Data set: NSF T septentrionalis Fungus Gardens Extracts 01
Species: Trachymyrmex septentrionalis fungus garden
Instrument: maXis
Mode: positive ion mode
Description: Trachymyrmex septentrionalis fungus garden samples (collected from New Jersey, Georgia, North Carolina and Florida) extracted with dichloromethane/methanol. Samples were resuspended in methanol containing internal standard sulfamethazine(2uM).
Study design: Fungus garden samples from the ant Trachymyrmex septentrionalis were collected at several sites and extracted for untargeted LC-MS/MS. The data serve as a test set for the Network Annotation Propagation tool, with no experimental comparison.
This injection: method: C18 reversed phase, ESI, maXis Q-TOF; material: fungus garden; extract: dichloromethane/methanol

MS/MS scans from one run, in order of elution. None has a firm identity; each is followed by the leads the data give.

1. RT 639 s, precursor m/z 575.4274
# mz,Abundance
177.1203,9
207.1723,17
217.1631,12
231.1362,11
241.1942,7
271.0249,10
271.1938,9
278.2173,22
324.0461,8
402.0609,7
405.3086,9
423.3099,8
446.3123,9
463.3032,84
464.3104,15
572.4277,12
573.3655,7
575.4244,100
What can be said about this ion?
Best ion formula, uncertain: C33H60NaO6+. Confidence 0.68.

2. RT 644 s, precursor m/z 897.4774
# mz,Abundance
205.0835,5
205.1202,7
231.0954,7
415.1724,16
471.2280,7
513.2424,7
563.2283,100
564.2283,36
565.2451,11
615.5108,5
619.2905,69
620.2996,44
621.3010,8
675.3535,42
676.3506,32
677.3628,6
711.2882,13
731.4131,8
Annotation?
Assigned ions: 619.2905 C36H43O9+, 563.2283 C32H35O9+. Best ion formula, uncertain: C53H69O12+. Confidence 0.57.
Structure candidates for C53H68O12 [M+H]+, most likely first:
14% CC(C)(C)c1cc(CCC(=O)OCC(COC(=O)CCc2ccc(O)cc2)(COC(=O)CCc2ccc(O)cc2)COC(=O)CCc2cc(C(C)(C)C)c(O)c(C(C)(C)C)c2)ccc1O (in silico)
86% something else

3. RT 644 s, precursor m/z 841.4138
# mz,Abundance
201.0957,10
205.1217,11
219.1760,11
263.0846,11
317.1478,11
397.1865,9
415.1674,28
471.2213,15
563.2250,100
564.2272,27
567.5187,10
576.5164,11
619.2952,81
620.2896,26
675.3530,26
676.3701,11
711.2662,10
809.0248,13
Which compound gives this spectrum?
Best ion formula, uncertain: C49H61O12+. This scan alone may not settle the call.

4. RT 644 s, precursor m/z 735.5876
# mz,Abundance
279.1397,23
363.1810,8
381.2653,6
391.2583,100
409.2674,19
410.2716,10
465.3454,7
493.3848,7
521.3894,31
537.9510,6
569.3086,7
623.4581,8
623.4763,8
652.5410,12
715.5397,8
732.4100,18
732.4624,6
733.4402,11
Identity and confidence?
Best ion formula, uncertain: C43H79N2O7+. Confidence 0.62.

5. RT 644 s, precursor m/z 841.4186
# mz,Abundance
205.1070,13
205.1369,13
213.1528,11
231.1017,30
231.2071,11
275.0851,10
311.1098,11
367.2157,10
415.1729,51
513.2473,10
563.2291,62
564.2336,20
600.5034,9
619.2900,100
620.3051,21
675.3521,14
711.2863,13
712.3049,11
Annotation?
C49H61O12+; most likely C49H60O12 as [M+H]+. No structure assigned. This scan alone may not settle the call. Confidence 0.74.
Structure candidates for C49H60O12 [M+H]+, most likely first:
45% CC(C)(C)c1cc(CCC(=O)OCC(COC(=O)CCc2ccc(O)cc2)(COC(=O)CCc2ccc(O)cc2)COC(=O)CCc2ccc(O)cc2)cc(C(C)(C)C)c1O
55% something else

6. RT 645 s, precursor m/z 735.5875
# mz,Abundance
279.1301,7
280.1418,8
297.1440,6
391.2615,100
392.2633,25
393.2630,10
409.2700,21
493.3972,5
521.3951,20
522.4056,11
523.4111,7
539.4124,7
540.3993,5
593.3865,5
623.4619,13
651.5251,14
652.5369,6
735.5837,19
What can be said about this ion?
Assigned ions: 623.4619 C35H63N2O7+, 523.4111 C30H55N2O5+, 521.3951 C30H53N2O5+, 409.2700 C22H37N2O5+, 393.2630 C23H37O5+, 391.2615 C27H35O2+. Best ion formula, uncertain: C43H79N2O7+. Confidence 0.59.

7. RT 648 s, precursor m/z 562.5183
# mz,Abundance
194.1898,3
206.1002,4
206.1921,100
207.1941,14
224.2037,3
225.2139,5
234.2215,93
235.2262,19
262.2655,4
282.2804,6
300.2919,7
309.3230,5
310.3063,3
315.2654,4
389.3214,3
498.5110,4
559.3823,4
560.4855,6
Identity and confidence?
The ion is C36H68NO3+. This scan alone may not settle the call.

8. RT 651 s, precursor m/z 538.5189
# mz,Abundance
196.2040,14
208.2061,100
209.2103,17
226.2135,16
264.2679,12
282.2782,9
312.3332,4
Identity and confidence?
A weak lead: Cer 34:1;O2, C34H67NO3, [M+H]+. This scan alone may not settle the call. Confidence 0.69.

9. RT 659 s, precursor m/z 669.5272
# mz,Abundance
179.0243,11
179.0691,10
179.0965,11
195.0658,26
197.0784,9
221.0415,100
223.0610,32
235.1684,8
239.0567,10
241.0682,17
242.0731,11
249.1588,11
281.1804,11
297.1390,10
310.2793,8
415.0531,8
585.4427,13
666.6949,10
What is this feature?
Best ion formula, uncertain: C39H73O8+. Another ion of the same compound would help confirm this. Some main peaks are unassigned, so the spectrum may be mixed.

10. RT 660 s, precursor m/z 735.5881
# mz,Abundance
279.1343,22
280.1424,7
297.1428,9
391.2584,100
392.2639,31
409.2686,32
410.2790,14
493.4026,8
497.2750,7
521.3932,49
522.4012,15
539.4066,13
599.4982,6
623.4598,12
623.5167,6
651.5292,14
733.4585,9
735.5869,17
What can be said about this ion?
Main product ions: 521.3932 C30H53N2O5+, 409.2686 C22H37N2O5+, 391.2584 C22H35N2O4+, 279.1343 C14H19N2O4+. Best ion formula, uncertain: C43H79N2O7+. Confidence 0.59.

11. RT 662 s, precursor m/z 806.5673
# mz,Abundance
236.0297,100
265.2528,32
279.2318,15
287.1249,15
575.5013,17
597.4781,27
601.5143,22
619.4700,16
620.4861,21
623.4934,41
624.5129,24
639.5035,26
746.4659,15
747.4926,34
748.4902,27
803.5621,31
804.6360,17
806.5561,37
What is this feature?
Losses from the precursor: C3H9N to 747.4926. Best ion formula, uncertain: C46H81NO8P+. This scan alone may not settle the call.

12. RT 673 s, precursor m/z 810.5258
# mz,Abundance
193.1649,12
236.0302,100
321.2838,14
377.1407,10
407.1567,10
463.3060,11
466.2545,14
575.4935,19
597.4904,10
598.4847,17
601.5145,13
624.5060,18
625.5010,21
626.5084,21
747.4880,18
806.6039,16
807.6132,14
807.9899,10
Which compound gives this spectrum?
Assigned ions: 601.5145 C37H70NaO4+, 463.3060 C27H43O6+, 236.0302 C5H12NNaO6P+. A weak lead: PS 36:2, C42H78NO10P, [M+Na]+. Confidence 0.60.

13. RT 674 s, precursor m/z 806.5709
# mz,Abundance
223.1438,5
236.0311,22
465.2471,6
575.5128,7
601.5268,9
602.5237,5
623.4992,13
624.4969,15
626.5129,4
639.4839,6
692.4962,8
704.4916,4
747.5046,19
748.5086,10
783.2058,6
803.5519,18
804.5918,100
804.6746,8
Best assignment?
Best ion formula, uncertain: C44H82NNaO8P+. This scan alone may not settle the call. Some main peaks are unassigned, so the spectrum may be mixed.

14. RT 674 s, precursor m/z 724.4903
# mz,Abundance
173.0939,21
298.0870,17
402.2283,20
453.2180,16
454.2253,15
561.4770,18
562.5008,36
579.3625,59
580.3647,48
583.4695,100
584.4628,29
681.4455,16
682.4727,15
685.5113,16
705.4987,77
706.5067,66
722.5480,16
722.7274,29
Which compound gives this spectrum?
Losses from the precursor: C2H8NO4P to 583.4695. Best ion formula, uncertain: C40H71NO8P+. Some main peaks are unassigned, so the spectrum may be mixed.

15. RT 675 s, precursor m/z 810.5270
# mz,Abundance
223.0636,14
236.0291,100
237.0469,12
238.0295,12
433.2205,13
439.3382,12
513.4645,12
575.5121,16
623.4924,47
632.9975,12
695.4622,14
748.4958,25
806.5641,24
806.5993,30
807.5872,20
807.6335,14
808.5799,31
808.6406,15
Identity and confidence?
Best ion formula, uncertain: C42H78NNaO10P+. This scan alone may not settle the call.

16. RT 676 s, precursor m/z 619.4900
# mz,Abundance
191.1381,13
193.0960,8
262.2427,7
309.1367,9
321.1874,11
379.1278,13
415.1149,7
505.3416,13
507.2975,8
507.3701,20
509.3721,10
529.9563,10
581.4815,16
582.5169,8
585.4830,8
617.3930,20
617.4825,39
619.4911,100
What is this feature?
Best ion formula, uncertain: C38H67O6+. This scan alone may not settle the call.

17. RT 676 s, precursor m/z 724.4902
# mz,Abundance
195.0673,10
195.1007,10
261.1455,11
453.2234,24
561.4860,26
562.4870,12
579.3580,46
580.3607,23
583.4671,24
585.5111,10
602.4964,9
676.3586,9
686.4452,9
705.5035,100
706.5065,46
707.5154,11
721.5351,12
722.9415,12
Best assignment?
Best ion formula, uncertain: C40H71NO8P+. This scan alone may not settle the call. Some main peaks are unassigned, so the spectrum may be mixed.

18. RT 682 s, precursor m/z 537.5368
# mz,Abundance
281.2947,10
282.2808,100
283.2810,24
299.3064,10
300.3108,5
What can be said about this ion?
The ion is C34H69N2O2+. This scan alone may not settle the call.

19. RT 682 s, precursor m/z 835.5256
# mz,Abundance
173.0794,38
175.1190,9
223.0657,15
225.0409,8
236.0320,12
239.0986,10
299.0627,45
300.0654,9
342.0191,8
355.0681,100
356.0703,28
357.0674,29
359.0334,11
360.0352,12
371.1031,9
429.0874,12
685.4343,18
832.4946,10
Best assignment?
Likely siloxane background ion. Confidence 0.95.

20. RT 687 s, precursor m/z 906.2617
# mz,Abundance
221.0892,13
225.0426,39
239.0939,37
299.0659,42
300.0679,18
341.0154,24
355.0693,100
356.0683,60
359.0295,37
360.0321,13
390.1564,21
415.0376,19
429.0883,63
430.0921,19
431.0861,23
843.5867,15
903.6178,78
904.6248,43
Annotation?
Likely siloxane background ion. This scan alone may not settle the call. Confidence 0.93.

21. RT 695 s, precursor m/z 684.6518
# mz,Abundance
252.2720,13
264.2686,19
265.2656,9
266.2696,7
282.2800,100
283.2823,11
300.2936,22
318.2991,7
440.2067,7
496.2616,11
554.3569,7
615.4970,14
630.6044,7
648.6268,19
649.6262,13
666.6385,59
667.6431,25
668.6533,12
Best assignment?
C42H86NO5+; most likely C42H85NO5 as [M+H]+. No structure assigned. Likely class: Sphingolipids. This scan alone may not settle the call. Confidence 0.73.

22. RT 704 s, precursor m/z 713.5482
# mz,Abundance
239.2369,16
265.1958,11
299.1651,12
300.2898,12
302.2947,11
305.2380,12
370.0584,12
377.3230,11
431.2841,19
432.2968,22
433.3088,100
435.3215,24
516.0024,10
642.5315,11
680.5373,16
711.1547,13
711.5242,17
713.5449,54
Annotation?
Fragment formulas: 435.3215 C28H44NaO2+, 299.1651 C19H23O3+, 239.2369 C16H31O+. Best ion formula, uncertain: C46H74NaO4+. Confidence 0.50.

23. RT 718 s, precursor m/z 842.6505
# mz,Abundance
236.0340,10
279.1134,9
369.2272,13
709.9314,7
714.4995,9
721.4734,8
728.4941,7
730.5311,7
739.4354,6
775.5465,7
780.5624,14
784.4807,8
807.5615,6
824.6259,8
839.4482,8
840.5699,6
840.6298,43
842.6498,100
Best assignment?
Best ion formula, uncertain: C51H88NO8+.

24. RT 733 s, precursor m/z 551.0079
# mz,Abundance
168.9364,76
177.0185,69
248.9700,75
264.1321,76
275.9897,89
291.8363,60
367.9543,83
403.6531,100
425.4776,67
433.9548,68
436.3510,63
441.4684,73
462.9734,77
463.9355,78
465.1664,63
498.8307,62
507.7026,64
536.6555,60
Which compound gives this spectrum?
Likely inorganic or metal-containing ion. Confidence 0.65.

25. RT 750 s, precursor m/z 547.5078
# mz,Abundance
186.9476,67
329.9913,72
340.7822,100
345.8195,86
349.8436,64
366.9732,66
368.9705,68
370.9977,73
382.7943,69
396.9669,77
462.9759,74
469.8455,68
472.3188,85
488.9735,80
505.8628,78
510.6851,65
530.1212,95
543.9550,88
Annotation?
Likely inorganic or metal-containing ion. Confidence 0.65.

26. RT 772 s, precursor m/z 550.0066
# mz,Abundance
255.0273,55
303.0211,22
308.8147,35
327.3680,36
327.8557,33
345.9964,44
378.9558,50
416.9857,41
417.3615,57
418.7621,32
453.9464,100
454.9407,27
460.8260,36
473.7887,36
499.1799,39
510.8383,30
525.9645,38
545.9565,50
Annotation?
Likely inorganic or metal-containing ion. Confidence 0.65.
